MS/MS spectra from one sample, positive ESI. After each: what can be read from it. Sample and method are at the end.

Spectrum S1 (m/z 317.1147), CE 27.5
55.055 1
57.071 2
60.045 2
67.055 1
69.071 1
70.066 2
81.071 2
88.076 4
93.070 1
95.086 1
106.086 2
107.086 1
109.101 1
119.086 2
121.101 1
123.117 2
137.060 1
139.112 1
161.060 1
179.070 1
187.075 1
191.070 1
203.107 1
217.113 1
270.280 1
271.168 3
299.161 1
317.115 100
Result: Low-mass fragments fit 139.112 C9H15O+, 137.060 C8H9O2+, 123.117 C9H15+, 121.101 C9H13+, 119.086 C9H11+, 109.101 C8H13+, 107.086 C8H11+, 106.086 C4H12NO2+, 95.086 C7H11+, 93.070 C7H9+, 88.076 C4H10NO+.

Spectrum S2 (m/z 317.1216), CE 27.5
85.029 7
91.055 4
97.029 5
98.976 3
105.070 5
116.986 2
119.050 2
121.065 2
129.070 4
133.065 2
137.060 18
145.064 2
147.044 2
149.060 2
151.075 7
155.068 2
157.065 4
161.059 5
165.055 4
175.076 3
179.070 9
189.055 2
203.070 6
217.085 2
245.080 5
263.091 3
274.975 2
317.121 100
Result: Mass differences fit 3 H2O to 263.091, C6H10O5 to 155.068, C6H12O6 to 137.060. Low-mass fragments fit 129.070 C10H9+, 121.065 C8H9O+, 105.070 C8H9+, 97.029 C5H5O2+, 91.055 C7H7+.

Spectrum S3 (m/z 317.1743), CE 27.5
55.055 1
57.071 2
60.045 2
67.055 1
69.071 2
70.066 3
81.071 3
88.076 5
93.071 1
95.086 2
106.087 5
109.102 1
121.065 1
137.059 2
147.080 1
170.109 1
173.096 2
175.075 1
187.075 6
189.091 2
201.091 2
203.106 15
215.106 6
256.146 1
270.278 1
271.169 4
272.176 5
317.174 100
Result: Mass differences fit CH2O2 to 271.169. Low-mass fragments fit 121.065 C8H9O+, 109.102 C8H13+, 106.087 C4H12NO2+, 95.086 C7H11+, 88.076 C4H10NO+, 81.071 C6H9+.

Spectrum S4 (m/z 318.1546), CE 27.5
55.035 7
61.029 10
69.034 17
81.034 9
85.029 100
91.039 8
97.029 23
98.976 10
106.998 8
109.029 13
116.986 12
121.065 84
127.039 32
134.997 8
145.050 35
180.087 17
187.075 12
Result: Tentatively Salidroside, OCC1OC(OCCc2ccc(O)cc2)C(O)C(O)C1O or a related isomer (C14H20O7, [M+NH4]+). Likely class: Organooxygen compounds.
Assigned peaks: 61.029: C2H5O2+; 69.034: C4H5O+; 81.034: C5H5O+; 85.029: C4H5O2+; 91.039: C3H7O3+; 97.029: C5H5O2+; 106.998: C2H3O5+; 109.029: C6H5O2+; 121.065: C8H9O+; 127.039: C6H7O3+; 145.050: C6H9O4+; 180.087: C6H14NO5+; 187.075: C12H11O2+
Candidates for C14H20O7 [M+NH4]+, with the chance of each: Salidroside, OCC1OC(OCCc2ccc(O)cc2)C(O)C(O)C1O (0.67); OCCc1ccc(OC2OC(CO)C(O)C(O)C2O)cc1 (0.09); not listed (0.24)

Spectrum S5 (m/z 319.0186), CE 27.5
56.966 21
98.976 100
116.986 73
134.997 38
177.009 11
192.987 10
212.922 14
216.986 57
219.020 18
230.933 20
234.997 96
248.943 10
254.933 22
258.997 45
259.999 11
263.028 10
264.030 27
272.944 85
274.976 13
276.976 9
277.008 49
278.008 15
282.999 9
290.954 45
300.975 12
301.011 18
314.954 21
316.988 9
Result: Probably not a sample metabolite as such: calcium adduct ion, CaC13H13NO4S+.

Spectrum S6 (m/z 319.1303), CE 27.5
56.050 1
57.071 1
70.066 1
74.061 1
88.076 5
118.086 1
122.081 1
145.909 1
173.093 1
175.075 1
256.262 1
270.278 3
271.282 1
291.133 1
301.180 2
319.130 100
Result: Low-mass fragments fit 173.093 C7H13N2O3+, 122.081 C4H12NO3+, 118.086 C5H12NO2+, 88.076 C4H10NO+, 74.061 C3H8NO+.

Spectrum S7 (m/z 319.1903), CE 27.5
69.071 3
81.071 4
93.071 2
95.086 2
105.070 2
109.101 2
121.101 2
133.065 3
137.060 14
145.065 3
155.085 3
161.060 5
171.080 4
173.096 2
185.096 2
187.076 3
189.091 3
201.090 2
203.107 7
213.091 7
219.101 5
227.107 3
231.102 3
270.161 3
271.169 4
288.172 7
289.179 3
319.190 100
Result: Formula candidates: C19H27O4+ (72% of fragment height). The first would be C19H26O4 as [M+H]+. Assuming C19H27O4+: peaks explained: 271.169 C18H23O2+, 231.102 C14H15O3+, 219.101 C13H15O3+, 203.107 C13H15O2+, 201.090 C13H13O2+, 189.091 C12H13O2+, 187.076 C12H11O2+, 185.096 C13H13O+, 173.096 C12H13O+, 171.080 C12H11O+, 161.060 C10H9O2+, 155.085 C12H11+, 145.065 C10H9O+, 137.060 C8H9O2+, 133.065 C9H9O+, 121.101 C9H13+, 109.101 C8H13+, 105.070 C8H9+, 95.086 C7H11+, 93.071 C7H9+, 81.071 C6H9+, 69.071 C5H9+.

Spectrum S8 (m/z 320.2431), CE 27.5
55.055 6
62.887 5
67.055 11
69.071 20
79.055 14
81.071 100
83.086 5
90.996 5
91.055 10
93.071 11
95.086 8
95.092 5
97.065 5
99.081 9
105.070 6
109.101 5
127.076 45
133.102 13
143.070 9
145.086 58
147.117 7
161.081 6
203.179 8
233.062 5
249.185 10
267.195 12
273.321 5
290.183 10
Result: A weak lead: FA 16:1;O3, C16H30O5, [M+NH4]+.
Assigned peaks: 55.055: C4H7+; 67.055: C5H7+; 69.071: C5H9+; 79.055: C6H7+; 81.071: C6H9+; 83.086: C6H11+; 91.055: C7H7+; 93.071: C7H9+; 95.086: C7H11+; 97.065: C6H9O+; 99.081: C6H11O+; 105.070: C8H9+; 109.101: C8H13+; 127.076: C7H11O2+; 133.102: C10H13+; 143.070: C7H11O3+; 145.086: C7H13O3+; 147.117: C11H15+; 161.081: C7H13O4+; 203.179: C15H23+; 249.185: C16H25O2+ (loss of H9NO3); 267.195: C16H27O3+ (loss of 2 H2O + NH3)

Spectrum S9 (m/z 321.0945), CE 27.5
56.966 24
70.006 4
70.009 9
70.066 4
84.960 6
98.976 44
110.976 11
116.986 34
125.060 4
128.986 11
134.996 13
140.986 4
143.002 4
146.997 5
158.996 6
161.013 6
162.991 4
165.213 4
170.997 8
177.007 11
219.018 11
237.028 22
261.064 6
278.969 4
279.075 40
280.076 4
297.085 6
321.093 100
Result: Probably not a sample metabolite as such: calcium adduct ion, CaC8H22N2O7Na+.

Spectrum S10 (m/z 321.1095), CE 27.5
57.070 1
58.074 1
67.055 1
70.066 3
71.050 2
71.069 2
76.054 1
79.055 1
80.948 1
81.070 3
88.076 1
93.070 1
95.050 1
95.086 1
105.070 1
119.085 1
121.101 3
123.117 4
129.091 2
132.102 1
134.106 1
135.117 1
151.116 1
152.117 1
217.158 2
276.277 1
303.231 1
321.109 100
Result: Low-mass fragments fit 135.117 C10H15+, 129.091 C7H13O2+, 123.117 C9H15+, 121.101 C9H13+, 119.085 C9H11+, 105.070 C8H9+, 95.086 C7H11+, 93.070 C7H9+, 88.076 C4H10NO+, 81.070 C6H9+, 70.066 C4H8N+, 57.070 C4H9+.

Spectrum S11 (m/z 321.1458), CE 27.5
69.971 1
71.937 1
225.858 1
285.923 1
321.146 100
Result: Best ion formula, uncertain: C17H17N6O+.

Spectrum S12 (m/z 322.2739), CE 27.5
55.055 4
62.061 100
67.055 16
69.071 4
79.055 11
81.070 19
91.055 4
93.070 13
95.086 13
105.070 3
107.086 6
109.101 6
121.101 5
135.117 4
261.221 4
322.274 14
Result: A weak lead: NAE 18:3, C20H35NO2, [M+H]+.
Assigned peaks: 55.055: C4H7+; 62.061: C2H8NO+; 67.055: C5H7+; 79.055: C6H7+; 81.070: C6H9+; 91.055: C7H7+; 93.070: C7H9+; 95.086: C7H11+; 107.086: C8H11+; 109.101: C8H13+; 121.101: C9H13+; 322.274: precursor

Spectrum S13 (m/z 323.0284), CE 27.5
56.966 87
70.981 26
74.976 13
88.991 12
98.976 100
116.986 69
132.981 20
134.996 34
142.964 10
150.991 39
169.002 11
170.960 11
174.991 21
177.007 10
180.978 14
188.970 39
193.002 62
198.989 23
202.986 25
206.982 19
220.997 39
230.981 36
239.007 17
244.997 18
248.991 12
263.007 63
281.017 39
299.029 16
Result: Probably not a sample metabolite as such: calcium adduct ion, CaC9H15O10+.

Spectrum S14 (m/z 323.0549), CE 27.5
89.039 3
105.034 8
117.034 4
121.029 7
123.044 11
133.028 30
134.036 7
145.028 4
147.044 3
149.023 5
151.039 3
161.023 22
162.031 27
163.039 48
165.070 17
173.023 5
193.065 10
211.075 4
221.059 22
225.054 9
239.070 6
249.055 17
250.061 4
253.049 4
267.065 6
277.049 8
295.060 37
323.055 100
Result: Composition C18H11O6+; not identified further.
Assigned peaks: 89.039: C7H5+; 105.034: C7H5O+; 117.034: C8H5O+; 121.029: C7H5O2+; 133.028: C8H5O2+; 134.036: C8H6O2+•; 145.028: C9H5O2+; 149.023: C8H5O3+; 161.023: C9H5O3+; 162.031: C9H6O3+•; 193.065: C14H9O+; 221.059: C15H9O2+; 225.054: C14H9O3+ (loss of C4H2O3); 239.070: C15H11O3+ (loss of C3O3); 249.055: C16H9O3+ (loss of C2H2O3); 253.049: C15H9O4+ (loss of C3H2O2); 267.065: C16H11O4+ (loss of C2O2); 277.049: C17H9O4+ (loss of CH2O2); 295.060: C17H11O5+ (loss of CO); 323.055: precursor

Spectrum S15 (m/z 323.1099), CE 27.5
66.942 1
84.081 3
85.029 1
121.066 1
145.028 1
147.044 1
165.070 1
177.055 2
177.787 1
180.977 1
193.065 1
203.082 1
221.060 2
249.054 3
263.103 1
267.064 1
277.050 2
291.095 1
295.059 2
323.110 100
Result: Low-mass fragments fit 85.029 C4H5O2+, 84.081 C5H10N+.

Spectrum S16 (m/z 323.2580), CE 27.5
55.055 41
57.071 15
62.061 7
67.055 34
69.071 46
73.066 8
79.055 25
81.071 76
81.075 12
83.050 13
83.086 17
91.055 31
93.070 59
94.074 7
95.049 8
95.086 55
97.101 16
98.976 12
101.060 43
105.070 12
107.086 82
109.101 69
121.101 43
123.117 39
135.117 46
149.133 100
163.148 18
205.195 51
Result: Ion C20H35O3+, likely [M+H]+ of C20H34O3; structure open.
Assigned peaks: 55.055: C4H7+; 57.071: C4H9+; 67.055: C5H7+; 69.071: C5H9+; 73.066: C4H9O+; 79.055: C6H7+; 81.071: C6H9+; 83.050: C5H7O+; 83.086: C6H11+; 91.055: C7H7+; 93.070: C7H9+; 95.049: C6H7O+; 95.086: C7H11+; 97.101: C7H13+; 101.060: C5H9O2+; 105.070: C8H9+; 107.086: C8H11+; 109.101: C8H13+; 121.101: C9H13+; 123.117: C9H15+; 135.117: C10H15+; 149.133: C11H17+; 163.148: C12H19+; 205.195: C15H25+

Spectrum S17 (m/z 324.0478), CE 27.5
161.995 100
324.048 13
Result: Mass differences fit C6H10O5 to 161.995. Formula candidates: C10H15NO9P+ (85% of fragment height); C15H11NNaO6+ (85% of fragment height); C12H15KNO7+ (85% of fragment height). The first would be C10H14NO9P as [M+H]+.

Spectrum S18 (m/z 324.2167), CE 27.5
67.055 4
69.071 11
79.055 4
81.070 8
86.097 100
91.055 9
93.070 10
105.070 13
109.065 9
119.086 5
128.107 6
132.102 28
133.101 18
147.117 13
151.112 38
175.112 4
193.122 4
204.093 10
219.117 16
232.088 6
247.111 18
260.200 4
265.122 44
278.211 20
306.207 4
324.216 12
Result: [M+H]+ of C18H29NO4; probably JA-L-Ile, CCC=CCC1C(=O)CCC1CC(=O)NC(C(=O)O)C(C)CC or a near isomer. Likely class: Carboxylic acids and derivatives.
Assigned peaks: 69.071: C5H9+; 81.070: C6H9+; 86.097: C5H12N+; 91.055: C7H7+; 93.070: C7H9+; 105.070: C8H9+; 109.065: C7H9O+; 119.086: C9H11+; 128.107: C7H14NO+; 132.102: C6H14NO2+; 133.101: C10H13+; 147.117: C11H15+; 151.112: C10H15O+; 193.122: C12H17O2+; 278.211: C17H28NO2+ (loss of CH2O2); 324.216: precursor
Candidates for C18H29NO4 [M+H]+, with the chance of each: JA-L-Ile, CCC=CCC1C(=O)CCC1CC(=O)NC(C(=O)O)C(C)CC (0.87); CCC=CCC1C(=O)CCC1CC(=O)NC(CC(C)C)C(=O)O (0.03); not listed (0.10)

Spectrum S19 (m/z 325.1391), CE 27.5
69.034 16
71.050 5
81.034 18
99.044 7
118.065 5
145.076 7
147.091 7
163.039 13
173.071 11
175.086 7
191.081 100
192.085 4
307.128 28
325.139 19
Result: Likely Quinoxalinedione + 2Methyl +, Cc1cc2[nH]c(=O)c(=O)n(CC(O)C(O)C(O)CO)c2cc1C (C15H20N2O6, [M+H]+). Likely class: Diazanaphthalenes.
Assigned peaks: 69.034: C4H5O+; 71.050: C4H7O+; 81.034: C5H5O+; 99.044: C5H7O2+; 118.065: C8H8N+; 145.076: C9H9N2+; 147.091: C9H11N2+; 163.039: C9H7O3+; 173.071: C10H9N2O+; 175.086: C10H11N2O+; 191.081: C10H11N2O2+ from *n1c(=O)c(=O)[nH]c2cc(C)c(C)cc21; 307.128: C15H19N2O5+ (loss of H2O); 325.139: precursor
Candidates for C15H20N2O6 [M+H]+, with the chance of each: Quinoxalinedione + 2Methyl +, Cc1cc2[nH]c(=O)c(=O)n(CC(O)C(O)C(O)CO)c2cc1C (0.82); not listed (0.18)
